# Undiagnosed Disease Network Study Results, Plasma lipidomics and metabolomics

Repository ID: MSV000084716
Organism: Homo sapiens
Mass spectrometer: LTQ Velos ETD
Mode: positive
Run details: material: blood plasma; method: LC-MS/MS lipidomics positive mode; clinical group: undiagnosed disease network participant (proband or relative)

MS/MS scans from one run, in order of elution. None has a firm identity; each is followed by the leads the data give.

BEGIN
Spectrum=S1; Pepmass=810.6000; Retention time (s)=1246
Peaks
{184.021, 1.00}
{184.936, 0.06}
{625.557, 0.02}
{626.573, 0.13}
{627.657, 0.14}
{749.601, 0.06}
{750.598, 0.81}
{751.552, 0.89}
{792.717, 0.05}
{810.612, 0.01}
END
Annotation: Ion formula probably C46H85NO8P+. A better scan would help confirm this.

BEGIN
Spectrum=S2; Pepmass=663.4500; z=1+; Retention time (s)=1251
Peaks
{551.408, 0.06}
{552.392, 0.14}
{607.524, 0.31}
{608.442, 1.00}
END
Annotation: The ion is C42H64O4P+. A better scan would help confirm this. Much of the strong signal is not assigned to this ion.

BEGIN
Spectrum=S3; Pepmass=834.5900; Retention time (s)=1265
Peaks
{146.981, 0.40} (C2H5NaO4P+)
{184.073, 0.02}
{491.252, 0.03}
{528.343, 0.01}
{550.326, 0.01}
{629.549, 0.23} (C41H73O4+)
{651.530, 1.00}
{775.523, 0.60} (C43H77NaO8P+)
{834.597, 0.34} (C46H86NNaO8P+ precursor)
END
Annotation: Ion formula probably C46H86NNaO8P+. Class: Glycerophospholipids. Confidence 0.59.

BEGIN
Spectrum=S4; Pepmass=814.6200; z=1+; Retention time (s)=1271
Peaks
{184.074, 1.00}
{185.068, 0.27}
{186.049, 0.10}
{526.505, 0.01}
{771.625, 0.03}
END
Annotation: Ion formula probably C46H87NO8P+. The selected precursor is its M+2 isotope peak.

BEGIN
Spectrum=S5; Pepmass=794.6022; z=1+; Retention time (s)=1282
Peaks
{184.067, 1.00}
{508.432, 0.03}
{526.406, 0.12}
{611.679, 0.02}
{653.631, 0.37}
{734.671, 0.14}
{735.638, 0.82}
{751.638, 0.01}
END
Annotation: The ion is C46H85NO7P+. A better scan would help confirm this.

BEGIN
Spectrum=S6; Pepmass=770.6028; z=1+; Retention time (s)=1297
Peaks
{184.028, 1.00} (C8H9O3P+•)
{184.996, 0.01}
{364.329, 0.01}
{502.403, 0.10}
{508.442, 0.03}
{629.637, 0.44}
{710.643, 0.01}
END
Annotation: Ion formula probably C44H85NO7P+. A better scan would help confirm this. Confidence 0.79.

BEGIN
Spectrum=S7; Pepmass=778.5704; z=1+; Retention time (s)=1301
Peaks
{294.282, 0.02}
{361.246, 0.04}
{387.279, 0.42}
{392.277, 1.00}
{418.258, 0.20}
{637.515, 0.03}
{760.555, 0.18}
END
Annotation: The ion is C45H81NO7P+. A better scan would help confirm this.

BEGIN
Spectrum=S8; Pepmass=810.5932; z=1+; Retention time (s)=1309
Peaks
{146.982, 1.00} (C2H5NaO4P+)
{184.073, 0.63}
{467.253, 0.06} (C23H41NaO6P+)
{605.550, 0.46} (C39H73O4+)
{606.553, 0.14}
{627.531, 0.72}
{628.534, 0.22}
{751.523, 0.24} (C41H77NaO8P+)
{752.528, 0.08}
{810.597, 0.10} (C44H86NNaO8P+ precursor)
END
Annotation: Ion formula probably C44H86NNaO8P+. A better scan would help confirm this. Confidence 0.88.

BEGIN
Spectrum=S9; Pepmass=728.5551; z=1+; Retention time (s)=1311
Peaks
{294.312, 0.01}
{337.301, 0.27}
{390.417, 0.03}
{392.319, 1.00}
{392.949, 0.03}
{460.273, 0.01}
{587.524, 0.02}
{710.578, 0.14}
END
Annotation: A weak lead: PE 36:1, C41H80NO8P, [M+H-H2O]+. Confidence 0.51.

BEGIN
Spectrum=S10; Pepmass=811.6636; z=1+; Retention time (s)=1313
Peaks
{184.076, 1.00} (C12H10NO+)
{185.016, 0.10}
{628.648, 0.03}
{751.806, 0.02}
{752.646, 0.19}
{753.621, 0.06}
{793.791, 0.10}
{794.744, 0.13}
{795.786, 0.01}
END
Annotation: Likely the lipid SM 42:3;O2 (C47H91N2O6P, [M+H]+). Confidence 0.81.

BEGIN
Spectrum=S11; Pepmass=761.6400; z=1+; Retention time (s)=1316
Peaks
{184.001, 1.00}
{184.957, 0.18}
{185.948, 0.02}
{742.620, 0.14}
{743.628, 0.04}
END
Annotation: A weak lead: SM 38:1;O2, C43H87N2O6P, [M+H]+. The selected precursor is its M+2 isotope peak. Confidence 0.61.

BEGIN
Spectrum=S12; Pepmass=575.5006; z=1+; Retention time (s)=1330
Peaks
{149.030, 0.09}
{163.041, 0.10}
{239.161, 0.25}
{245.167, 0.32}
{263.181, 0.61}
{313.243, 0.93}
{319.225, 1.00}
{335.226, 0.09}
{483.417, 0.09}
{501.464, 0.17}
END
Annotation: Ion formula probably C37H67O4+.

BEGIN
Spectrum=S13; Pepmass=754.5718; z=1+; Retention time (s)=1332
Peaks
{294.306, 0.02}
{363.284, 0.32}
{364.249, 0.05}
{392.268, 1.00}
{393.184, 0.01}
{418.292, 0.02}
{486.269, 0.01}
{613.565, 0.04} (C38H78O3P+)
{736.584, 0.13}
END
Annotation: Ion formula probably C43H81NO7P+. Confidence 0.74.

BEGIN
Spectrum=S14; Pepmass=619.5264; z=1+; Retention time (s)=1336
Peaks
{95.085, 0.20} (C7H11+)
{97.101, 0.12} (C7H13+)
{109.101, 0.17} (C8H13+)
{121.101, 0.12} (C9H13+)
{123.117, 0.12} (C9H15+)
{135.117, 0.12} (C10H15+)
{527.482, 0.56} (C36H63O2+)
{545.492, 0.58} (C36H65O3+)
{601.518, 0.43} (C39H69O4+)
{619.529, 1.00} (C39H71O5+ precursor)
END
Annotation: Ion formula probably C39H71O5+.

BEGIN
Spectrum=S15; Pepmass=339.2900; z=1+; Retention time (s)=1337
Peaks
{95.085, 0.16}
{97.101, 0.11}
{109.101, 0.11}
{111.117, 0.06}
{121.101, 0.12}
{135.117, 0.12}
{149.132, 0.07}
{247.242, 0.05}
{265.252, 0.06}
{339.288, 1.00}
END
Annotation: Low-mass fragments fit 149.132 C11H17+, 135.117 C10H15+, 121.101 C9H13+, 111.117 C8H15+, 109.101 C8H13+, 97.101 C7H13+, 95.085 C7H11+.

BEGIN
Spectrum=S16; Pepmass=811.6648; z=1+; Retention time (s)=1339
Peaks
{184.028, 1.00} (C8H9O3P+•)
{184.833, 0.03}
{628.601, 0.02}
{751.675, 0.06}
{752.649, 0.11}
{793.734, 0.21}
END
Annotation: Likely the lipid SM 42:3;O2 (C47H91N2O6P, [M+H]+). A better scan would help confirm this. Confidence 0.85.

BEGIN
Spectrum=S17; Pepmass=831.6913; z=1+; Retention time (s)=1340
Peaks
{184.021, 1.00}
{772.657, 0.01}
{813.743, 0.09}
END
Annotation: Ion formula probably C47H96N2O7P+. A better scan would help confirm this.

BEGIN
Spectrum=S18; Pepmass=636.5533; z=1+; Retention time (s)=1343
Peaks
{337.296, 0.27}
{339.297, 0.31}
{409.406, 0.01}
{601.554, 0.95}
{619.551, 1.00} (C39H73NO4+•)
END
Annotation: Ion formula probably C39H74NO5+. A better scan would help confirm this. Confidence 0.81.

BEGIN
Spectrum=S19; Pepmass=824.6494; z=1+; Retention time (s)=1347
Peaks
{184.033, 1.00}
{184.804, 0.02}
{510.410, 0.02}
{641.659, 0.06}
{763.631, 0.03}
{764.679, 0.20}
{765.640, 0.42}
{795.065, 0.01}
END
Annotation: Ion formula probably C48H91NO7P+. A better scan would help confirm this.

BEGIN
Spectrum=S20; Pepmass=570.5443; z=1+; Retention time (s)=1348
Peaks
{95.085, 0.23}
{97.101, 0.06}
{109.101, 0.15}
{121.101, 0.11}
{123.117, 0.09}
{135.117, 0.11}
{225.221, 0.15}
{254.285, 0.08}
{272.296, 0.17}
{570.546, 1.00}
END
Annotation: Low-mass fragments fit 135.117 C10H15+, 123.117 C9H15+, 121.101 C9H13+, 109.101 C8H13+, 97.101 C7H13+, 95.085 C7H11+.

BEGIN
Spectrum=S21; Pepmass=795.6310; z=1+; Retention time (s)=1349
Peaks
{146.982, 0.18} (C2H5NaO4P+)
{184.073, 0.03}
{572.576, 0.03}
{590.588, 0.03}
{612.568, 1.00}
{613.572, 0.31}
{736.560, 0.36} (C41H80NNaO6P+)
{737.564, 0.12}
{795.635, 0.02} (C44H89N2NaO6P+ precursor)
END
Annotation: Ion C44H89N2NaO6P+, likely [M+Na]+ of C44H89N2O6P; structure open. Class: Sphingolipids. Confidence 0.78.

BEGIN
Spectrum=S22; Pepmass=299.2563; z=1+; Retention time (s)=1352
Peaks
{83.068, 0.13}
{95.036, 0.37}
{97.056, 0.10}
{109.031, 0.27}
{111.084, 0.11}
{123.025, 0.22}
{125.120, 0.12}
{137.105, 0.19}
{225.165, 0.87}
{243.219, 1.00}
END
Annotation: The ion is C18H35O3+. A better scan would help confirm this. Much of the strong signal is not assigned to this ion.

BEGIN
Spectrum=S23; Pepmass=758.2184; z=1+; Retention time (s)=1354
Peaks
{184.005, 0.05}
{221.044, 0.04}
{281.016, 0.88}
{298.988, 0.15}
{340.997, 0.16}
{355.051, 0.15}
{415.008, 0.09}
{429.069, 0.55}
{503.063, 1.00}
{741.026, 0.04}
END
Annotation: Likely siloxane background ion. A better scan would help confirm this. Confidence 0.93.

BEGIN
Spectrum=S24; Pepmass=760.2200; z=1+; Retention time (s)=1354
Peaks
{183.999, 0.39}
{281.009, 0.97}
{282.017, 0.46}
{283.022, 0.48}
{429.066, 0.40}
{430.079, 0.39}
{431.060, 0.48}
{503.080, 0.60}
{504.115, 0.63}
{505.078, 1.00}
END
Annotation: Likely siloxane background ion. A better scan would help confirm this. Confidence 0.93.

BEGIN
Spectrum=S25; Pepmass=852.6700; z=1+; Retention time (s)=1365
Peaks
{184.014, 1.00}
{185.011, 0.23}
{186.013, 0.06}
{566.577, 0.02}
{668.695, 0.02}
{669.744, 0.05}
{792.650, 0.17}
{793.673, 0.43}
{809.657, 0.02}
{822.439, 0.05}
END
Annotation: Ion formula probably C50H93NO7P+. The selected precursor is its M+2 isotope peak. Confidence 0.64.

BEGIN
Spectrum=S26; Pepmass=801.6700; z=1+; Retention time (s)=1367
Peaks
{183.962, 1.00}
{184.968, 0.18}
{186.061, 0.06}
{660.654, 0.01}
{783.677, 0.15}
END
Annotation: Ion formula probably C46H92N2O6P+. The selected precursor is its M+2 isotope peak.

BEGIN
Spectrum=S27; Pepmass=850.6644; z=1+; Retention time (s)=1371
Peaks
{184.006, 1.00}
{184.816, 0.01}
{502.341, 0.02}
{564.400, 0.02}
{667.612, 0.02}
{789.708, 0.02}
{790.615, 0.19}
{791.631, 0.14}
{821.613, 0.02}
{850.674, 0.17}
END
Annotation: The ion is C50H93NO7P+. A better scan would help confirm this.

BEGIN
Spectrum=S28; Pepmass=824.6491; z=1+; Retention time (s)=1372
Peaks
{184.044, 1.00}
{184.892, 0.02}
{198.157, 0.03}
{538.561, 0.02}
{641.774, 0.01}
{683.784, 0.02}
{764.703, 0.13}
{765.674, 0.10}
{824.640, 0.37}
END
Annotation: Ion formula probably C48H91NO7P+. A better scan would help confirm this.

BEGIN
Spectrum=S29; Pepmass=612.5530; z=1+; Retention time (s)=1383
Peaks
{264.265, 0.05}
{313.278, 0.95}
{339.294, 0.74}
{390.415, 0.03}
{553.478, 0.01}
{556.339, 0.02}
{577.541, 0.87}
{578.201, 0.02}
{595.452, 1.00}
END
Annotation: The ion is C37H74NO5+. A better scan would help confirm this.

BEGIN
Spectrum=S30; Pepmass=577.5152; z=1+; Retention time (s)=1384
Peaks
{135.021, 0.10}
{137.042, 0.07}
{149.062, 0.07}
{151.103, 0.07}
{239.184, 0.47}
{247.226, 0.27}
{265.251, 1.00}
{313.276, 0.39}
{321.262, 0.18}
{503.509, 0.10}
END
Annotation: Ion formula probably C37H69O4+.

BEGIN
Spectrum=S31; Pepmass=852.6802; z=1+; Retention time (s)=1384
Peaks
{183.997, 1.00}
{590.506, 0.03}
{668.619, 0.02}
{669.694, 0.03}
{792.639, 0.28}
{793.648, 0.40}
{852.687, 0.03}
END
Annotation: The ion is C50H95NO7P+. A better scan would help confirm this. Much of the strong signal is not assigned to this ion.

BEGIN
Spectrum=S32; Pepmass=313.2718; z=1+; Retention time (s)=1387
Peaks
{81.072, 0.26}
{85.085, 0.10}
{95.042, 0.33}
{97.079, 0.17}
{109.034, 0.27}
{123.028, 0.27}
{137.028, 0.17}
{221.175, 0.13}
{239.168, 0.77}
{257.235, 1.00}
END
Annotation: The ion is C19H37O3+. A better scan would help confirm this. Much of the strong signal is not assigned to this ion.

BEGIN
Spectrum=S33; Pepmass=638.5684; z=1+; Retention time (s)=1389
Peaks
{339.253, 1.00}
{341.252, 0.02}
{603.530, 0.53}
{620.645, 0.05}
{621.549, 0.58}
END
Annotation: Ion formula probably C39H76NO5+.

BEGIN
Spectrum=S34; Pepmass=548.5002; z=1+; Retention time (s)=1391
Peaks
{107.049, 1.00} (C7H7O+)
{121.064, 0.04}
{149.059, 0.63} (C9H9O2+)
{163.111, 0.13} (C11H15O+)
{167.070, 0.07} (C9H11O3+)
{205.124, 0.03}
{219.174, 0.03}
{417.308, 0.02}
{426.318, 0.02}
{530.527, 0.02}
END
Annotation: [M+NH4]+ of C35H62O3; probably Irganox 1076, CCCCCCCCCCCCCCCCCCOC(=O)CCc1cc(C(C)(C)C)c(O)c(C(C)(C)C)c1 or a near isomer. Class: Fatty Acyls. Confidence 0.81.
Possible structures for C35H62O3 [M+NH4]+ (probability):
  Irganox 1076, CCCCCCCCCCCCCCCCCCOC(=O)CCc1cc(C(C)(C)C)c(O)c(C(C)(C)C)c1 0.81
  none of these 0.19
